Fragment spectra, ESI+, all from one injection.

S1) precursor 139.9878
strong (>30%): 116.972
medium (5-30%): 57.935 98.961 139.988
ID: Likely inorganic or metal-containing ion. tR 619 s.

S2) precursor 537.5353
strong (>30%): 281.295 [C18H37N2+] 282.279 [C18H36NO+]
medium (5-30%): 117.971 190.917 248.864 283.284 299.305 [C18H39N2O+]
ID: [M+H]+ of C34H68N2O2; a weak lead is N-[2-(hexadecanoylamino)ethyl]hexadecanamide, CCCCCCCCCCCCCCCC(=O)NCCNC(=O)CCCCCCCCCCCCCCC or something close to it. Likely class: Fatty Acyls. tR 621 s.
Chance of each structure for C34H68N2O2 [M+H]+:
- N-[2-(hexadecanoylamino)ethyl]hexadecanamide, CCCCCCCCCCCCCCCC(=O)NCCNC(=O)CCCCCCCCCCCCCCC, p=0.67
- none of these, p=0.33

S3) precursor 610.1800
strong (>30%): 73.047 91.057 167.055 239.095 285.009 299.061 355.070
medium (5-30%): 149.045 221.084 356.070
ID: Likely siloxane background ion. tR 623 s.

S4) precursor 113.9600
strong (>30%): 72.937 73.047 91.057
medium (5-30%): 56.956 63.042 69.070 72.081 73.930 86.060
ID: Likely inorganic or metal-containing ion. A better scan would help confirm this. tR 625 s.

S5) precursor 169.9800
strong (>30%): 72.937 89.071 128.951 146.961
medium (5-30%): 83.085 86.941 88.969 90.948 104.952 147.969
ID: Likely inorganic or metal-containing ion. tR 627 s.

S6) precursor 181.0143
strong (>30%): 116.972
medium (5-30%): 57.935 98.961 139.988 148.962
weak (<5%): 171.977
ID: Likely inorganic or metal-containing ion. tR 630 s.

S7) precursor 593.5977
strong (>30%): 310.309 [C20H40NO+]
medium (5-30%): 309.326 [C20H41N2+] 311.313 327.338 [C20H43N2O+]
weak (<5%): 112.943 269.213 352.298 393.480 400.164 496.903
ID: Likely CCCCCCCCCCCCCCCCCC(=O)NCCNC(=O)CCCCCCCCCCCCCCCCC or a close isomer (C38H76N2O2, [M+H]+). Likely class: Fatty Acyls. tR 631 s.
Chance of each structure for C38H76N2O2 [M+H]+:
- CCCCCCCCCCCCCCCCCC(=O)NCCNC(=O)CCCCCCCCCCCCCCCCC, p=0.75
- none of these, p=0.25

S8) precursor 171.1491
strong (>30%): 72.045 [C3H6NO+] 89.071 [C3H9N2O+] 171.149 [C9H19N2O+ (precursor)]
medium (5-30%): 55.055 [C4H7+] 72.937 83.086 [C6H11+] 90.948 116.972 147.969
weak (<5%): 120.964
ID: [M+H]+ of C9H18N2O; best candidate, uncertain: 3-Cyclohexyl-1,1-dimethylurea, CN(C)C(=O)NC1CCCCC1. tR 632 s.
Chance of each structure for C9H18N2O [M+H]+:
- 3-Cyclohexyl-1,1-dimethylurea, CN(C)C(=O)NC1CCCCC1, p=0.59
- none of these, p=0.41

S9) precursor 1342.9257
strong (>30%): 439.204 495.265 551.328 607.389 663.453
medium (5-30%): 57.070 [C4H9+ (piece *C(C)(C)C)] 383.140 496.269
weak (<5%): 307.108 608.396
ID: Likely Tris(2,4-di-tert-butylphenyl)phosphate, CC(C)(C)c1ccc(OP(=O)(Oc2ccc(C(C)(C)C)cc2C(C)(C)C)Oc2ccc(C(C)(C)C)cc2C(C)(C)C)c(C(C)(C)C)c1 (C42H63O4P, [2M+NH4]+). Likely class: Organic phosphoric acids and derivatives. Another ion of the same compound would help confirm this. tR 636 s.

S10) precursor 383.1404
strong (>30%): 327.078 [C18H16O4P+]
medium (5-30%): 57.070 [C4H9+] 233.037 [C12H10O3P+] 328.082 383.141 [C22H24O4P+ (precursor)]
weak (<5%): 113.047 119.901 179.907 290.071 314.221
ID: [M+H]+ of C22H23O4P; a weak lead is (2-tert-butylphenyl) diphenyl phosphate, CC(C)(C)c1ccccc1OP(=O)(Oc1ccccc1)Oc1ccccc1 or something close to it. tR 636 s.
Chance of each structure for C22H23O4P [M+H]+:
- (2-tert-butylphenyl) diphenyl phosphate, CC(C)(C)c1ccccc1OP(=O)(Oc1ccccc1)Oc1ccccc1, p=0.31
- (4-tert-butylphenyl) diphenyl phosphate, CC(C)(C)c1ccc(OP(=O)(Oc2ccccc2)Oc2ccccc2)cc1, p=0.22
- none of these, p=0.47

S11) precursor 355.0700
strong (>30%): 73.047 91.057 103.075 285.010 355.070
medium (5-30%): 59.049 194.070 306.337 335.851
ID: Small ions: 103.075 C5H11O2+, 59.049 C3H7O+. tR 638 s.

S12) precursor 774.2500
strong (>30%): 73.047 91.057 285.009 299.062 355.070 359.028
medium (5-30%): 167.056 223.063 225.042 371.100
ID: Likely siloxane background ion. tR 638 s.

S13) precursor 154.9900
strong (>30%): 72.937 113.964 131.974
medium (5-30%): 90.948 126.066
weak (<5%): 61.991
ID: Likely inorganic or metal-containing ion. tR 639 s.

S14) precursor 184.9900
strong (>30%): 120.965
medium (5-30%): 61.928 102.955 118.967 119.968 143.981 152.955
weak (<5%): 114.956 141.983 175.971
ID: Likely inorganic or metal-containing ion. tR 641 s.

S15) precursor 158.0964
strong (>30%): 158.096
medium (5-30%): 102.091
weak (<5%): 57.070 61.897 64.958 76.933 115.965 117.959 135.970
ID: Likely inorganic or metal-containing ion. A better scan would help confirm this. tR 645 s.

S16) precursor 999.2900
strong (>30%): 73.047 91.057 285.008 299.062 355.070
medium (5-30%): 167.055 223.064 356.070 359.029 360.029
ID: Likely siloxane background ion. tR 646 s.

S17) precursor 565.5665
strong (>30%): 282.278 [C18H36NO+] 310.309 [C20H40NO+]
medium (5-30%): 281.294 299.305 [C18H39N2O+] 309.327 [C20H41N2+] 311.313 327.337 [C20H43N2O+]
weak (<5%): 283.282 308.987 565.567 [C36H73N2O2+ (precursor)]
ID: Likely N-[2-(hexadecanoylamino)ethyl]octadecanamide, CCCCCCCCCCCCCCCCCC(=O)NCCNC(=O)CCCCCCCCCCCCCCC or a close isomer (C36H72N2O2, [M+H]+). Likely class: Fatty Acyls. tR 649 s.
Chance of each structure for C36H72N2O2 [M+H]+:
- N-[2-(hexadecanoylamino)ethyl]octadecanamide, CCCCCCCCCCCCCCCCCC(=O)NCCNC(=O)CCCCCCCCCCCCCCC, p=0.73
- none of these, p=0.27

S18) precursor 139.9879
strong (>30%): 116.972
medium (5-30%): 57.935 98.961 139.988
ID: Likely inorganic or metal-containing ion. tR 650 s.

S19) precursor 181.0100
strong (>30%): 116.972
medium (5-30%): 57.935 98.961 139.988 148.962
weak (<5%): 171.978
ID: Likely inorganic or metal-containing ion. tR 660 s.

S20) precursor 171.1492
strong (>30%): 72.045 [C3H6NO+] 89.071 [C3H9N2O+] 171.149 [C9H19N2O+ (precursor)]
medium (5-30%): 72.937 83.086 [C6H11+] 116.972
weak (<5%): 71.937 106.070 110.973 129.958
ID: [M+H]+ of C9H18N2O; best candidate, uncertain: 3-Cyclohexyl-1,1-dimethylurea, CN(C)C(=O)NC1CCCCC1. tR 662 s.
Chance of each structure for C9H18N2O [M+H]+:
- 3-Cyclohexyl-1,1-dimethylurea, CN(C)C(=O)NC1CCCCC1, p=0.58
- none of these, p=0.42

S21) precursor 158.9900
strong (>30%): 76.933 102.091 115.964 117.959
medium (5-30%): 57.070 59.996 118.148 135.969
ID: Likely inorganic or metal-containing ion. tR 667 s.

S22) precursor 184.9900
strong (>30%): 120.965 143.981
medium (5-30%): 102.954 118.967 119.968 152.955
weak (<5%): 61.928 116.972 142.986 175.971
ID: Likely inorganic or metal-containing ion. tR 671 s.

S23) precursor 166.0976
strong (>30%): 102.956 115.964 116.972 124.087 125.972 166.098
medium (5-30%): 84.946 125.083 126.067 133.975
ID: Ion formula C8H12N3O+; adduct and structure open. A better scan would help confirm this. Some main peaks are unassigned, so the spectrum may be mixed. tR 676 s.

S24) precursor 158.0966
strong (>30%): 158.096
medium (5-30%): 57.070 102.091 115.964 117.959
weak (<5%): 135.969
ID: Likely inorganic or metal-containing ion. A better scan would help confirm this. tR 677 s.

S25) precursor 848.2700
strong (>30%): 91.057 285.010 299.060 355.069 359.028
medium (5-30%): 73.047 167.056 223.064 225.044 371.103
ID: Likely siloxane background ion. tR 679 s.

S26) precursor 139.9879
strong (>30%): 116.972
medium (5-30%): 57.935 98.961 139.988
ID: Likely inorganic or metal-containing ion. tR 680 s.

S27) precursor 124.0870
strong (>30%): 124.087 [C6H10N3+ (precursor)]
medium (5-30%): 83.061 [C4H7N2+] 84.045
weak (<5%): 56.050 [C3H6N+] 60.077 79.054 82.065 [C5H8N+] 85.979 94.899 107.060 [C6H7N2+]
ID: Ion formula C6H10N3+; adduct and structure open. Likely class: Diazines. tR 682 s.

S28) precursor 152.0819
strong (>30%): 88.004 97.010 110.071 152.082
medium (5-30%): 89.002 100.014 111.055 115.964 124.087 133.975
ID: Ion formula probably C7H10N3O+. tR 683 s.

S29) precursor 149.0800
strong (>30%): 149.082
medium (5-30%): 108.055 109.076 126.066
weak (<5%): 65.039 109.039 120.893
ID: Unknown. tR 684 s.

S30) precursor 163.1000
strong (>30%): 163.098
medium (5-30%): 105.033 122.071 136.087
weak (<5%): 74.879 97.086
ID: No annotation. tR 687 s.

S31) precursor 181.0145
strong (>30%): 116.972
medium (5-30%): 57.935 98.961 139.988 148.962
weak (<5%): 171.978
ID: Likely inorganic or metal-containing ion. tR 691 s.

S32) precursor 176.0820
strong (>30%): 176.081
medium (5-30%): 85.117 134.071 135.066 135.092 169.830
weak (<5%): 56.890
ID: Ion formula probably C9H10N3O+. tR 691 s.

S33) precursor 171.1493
strong (>30%): 72.045 [C3H6NO+] 89.071 [C3H9N2O+] 171.149 [C9H19N2O+ (precursor)]
medium (5-30%): 55.055 [C4H7+] 83.086 [C6H11+] 94.093 116.972 136.118 139.987 148.960
ID: [M+H]+ of C9H18N2O; best candidate, uncertain: 3-Cyclohexyl-1,1-dimethylurea, CN(C)C(=O)NC1CCCCC1. tR 693 s.
Chance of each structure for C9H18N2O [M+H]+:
- 3-Cyclohexyl-1,1-dimethylurea, CN(C)C(=O)NC1CCCCC1, p=0.57
- none of these, p=0.43

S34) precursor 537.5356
strong (>30%): 282.279 [C18H36NO+]
medium (5-30%): 281.295 [C18H37N2+] 283.282 299.305 [C18H39N2O+]
weak (<5%): 58.991 173.947 432.327
ID: [M+H]+ of C34H68N2O2; a weak lead is N-[2-(hexadecanoylamino)ethyl]hexadecanamide, CCCCCCCCCCCCCCCC(=O)NCCNC(=O)CCCCCCCCCCCCCCC or something close to it. Likely class: Fatty Acyls. tR 693 s.
Chance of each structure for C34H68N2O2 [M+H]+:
- N-[2-(hexadecanoylamino)ethyl]hexadecanamide, CCCCCCCCCCCCCCCC(=O)NCCNC(=O)CCCCCCCCCCCCCCC, p=0.68
- none of these, p=0.32

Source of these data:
Source given for the study: C57BL/6N
MS platform: Q Exactive
Study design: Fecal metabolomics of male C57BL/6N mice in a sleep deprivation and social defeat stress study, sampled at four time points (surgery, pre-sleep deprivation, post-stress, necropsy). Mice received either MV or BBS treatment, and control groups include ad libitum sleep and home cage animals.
Time: necropsy
Latitude and longitude as deposited: 42.06 N, 87.67 W
Material: rodent bedding
Method: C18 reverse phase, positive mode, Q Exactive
Extract: methanol-water (1:1)
Title: ONR Primary - Stool
Repository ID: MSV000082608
